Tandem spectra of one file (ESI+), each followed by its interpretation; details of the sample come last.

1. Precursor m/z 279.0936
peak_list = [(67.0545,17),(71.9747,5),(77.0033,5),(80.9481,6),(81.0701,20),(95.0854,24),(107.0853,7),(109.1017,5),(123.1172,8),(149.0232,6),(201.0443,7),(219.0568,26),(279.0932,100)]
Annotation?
Composition C18H16OP+; not identified further. Observed at 286 s.

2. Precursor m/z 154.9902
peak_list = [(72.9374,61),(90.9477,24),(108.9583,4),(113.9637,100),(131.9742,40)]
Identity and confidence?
Reads as inorganic or metal-containing ion. Observed at 280 s.

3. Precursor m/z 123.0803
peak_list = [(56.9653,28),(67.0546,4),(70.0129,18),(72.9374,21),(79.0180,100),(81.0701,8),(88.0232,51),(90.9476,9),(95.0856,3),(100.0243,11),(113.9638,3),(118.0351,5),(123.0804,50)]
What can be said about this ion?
Ion C8H11O+, likely [M+H]+ of C8H10O; structure open. Observed at 288 s.

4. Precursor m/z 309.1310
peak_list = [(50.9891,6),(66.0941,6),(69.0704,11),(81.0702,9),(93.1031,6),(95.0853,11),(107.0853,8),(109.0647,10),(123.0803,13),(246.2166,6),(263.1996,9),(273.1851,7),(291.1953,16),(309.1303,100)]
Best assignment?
Tentative composition C14H22NaO6+. A better scan would help confirm this. Observed at 289 s.

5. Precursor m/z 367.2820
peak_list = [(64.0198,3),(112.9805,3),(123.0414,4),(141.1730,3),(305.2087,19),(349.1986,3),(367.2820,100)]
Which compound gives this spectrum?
Tentative composition C20H40NaO4+. A better scan would help confirm this. Observed at 280 s.

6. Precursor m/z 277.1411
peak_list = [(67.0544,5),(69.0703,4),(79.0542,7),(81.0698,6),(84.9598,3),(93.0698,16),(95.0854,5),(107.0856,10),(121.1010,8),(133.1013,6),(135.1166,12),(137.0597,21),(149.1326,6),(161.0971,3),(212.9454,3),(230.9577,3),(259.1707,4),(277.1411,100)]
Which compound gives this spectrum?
Ion C14H22NaO4+, likely [M+Na]+ of C14H22O4; structure open. This ion alone may not settle the call. Observed at 283 s.

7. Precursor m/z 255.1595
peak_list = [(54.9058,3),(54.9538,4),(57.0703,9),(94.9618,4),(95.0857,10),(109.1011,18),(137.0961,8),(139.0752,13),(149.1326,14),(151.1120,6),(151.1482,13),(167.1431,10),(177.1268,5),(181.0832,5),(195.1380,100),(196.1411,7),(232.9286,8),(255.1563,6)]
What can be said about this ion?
Ion C14H23O4+, likely [M+H]+ of C14H22O4; structure open. Observed at 282 s.

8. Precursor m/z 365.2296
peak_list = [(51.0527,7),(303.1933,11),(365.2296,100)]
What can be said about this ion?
Tentative composition C19H34NaO5+. A better scan would help confirm this. Observed at 274 s.

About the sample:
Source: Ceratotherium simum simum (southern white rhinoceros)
MS platform: Q Exactive
Extract: methanol-water (1:1)
Setting: zoo
Method: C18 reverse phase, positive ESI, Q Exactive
Sex: female
Latitude and longitude as deposited: 32.88 N, 117.23 W
Health: healthy
Material: feces
Title: SD Zoo - Rhino fecal samples 2019
Tags: Rhino, fecal
MassIVE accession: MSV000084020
